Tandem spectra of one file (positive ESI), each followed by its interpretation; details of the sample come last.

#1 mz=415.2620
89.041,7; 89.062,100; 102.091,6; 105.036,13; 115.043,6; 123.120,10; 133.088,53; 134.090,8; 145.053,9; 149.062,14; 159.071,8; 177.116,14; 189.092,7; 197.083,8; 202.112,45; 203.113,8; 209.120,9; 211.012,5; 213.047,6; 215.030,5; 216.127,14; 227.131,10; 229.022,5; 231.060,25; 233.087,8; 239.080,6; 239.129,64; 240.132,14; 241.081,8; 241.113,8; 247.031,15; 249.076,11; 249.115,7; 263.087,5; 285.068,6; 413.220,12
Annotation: Best ion formula, uncertain: C24H35N2O4+. This ion alone may not settle the call. Observed at 3.0 min.
Assigned peaks: 249.115 C14H17O4+ (loss of C10H18N2); 239.129 C13H19O4+ (loss of C11H16N2); 197.083 C10H13O4+; 189.092 C12H13O2+; 149.062 C9H9O2+; 102.091 C5H12NO+

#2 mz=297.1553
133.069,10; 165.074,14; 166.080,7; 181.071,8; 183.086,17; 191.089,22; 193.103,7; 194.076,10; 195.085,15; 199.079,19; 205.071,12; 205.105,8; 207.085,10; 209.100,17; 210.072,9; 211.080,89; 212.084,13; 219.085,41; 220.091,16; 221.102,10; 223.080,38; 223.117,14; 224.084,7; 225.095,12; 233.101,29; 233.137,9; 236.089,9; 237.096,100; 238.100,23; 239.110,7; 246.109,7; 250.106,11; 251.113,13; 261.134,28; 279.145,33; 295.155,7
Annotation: Reads as metal adduct ion. Observed at 3.2 min.

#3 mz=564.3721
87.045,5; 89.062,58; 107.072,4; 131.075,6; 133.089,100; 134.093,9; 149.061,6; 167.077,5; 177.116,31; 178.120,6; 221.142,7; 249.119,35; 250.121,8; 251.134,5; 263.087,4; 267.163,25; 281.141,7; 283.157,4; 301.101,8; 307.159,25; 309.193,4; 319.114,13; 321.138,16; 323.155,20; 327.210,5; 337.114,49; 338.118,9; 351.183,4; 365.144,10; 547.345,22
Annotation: Losses from the precursor: NH3 to 547.345. Small ions: 87.045 C4H7O2+. Observed at 3.3 min.

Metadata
Source: Homo sapiens
Mass spectrometer: maXis
Study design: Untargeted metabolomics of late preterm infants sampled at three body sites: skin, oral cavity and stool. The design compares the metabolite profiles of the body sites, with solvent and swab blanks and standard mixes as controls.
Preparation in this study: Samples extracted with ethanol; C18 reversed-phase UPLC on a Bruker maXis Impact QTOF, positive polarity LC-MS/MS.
Clinical group: healthy late preterm infant
Method: C18 RP-UPLC maXis Impact positive mode
Material: oral cavity swab
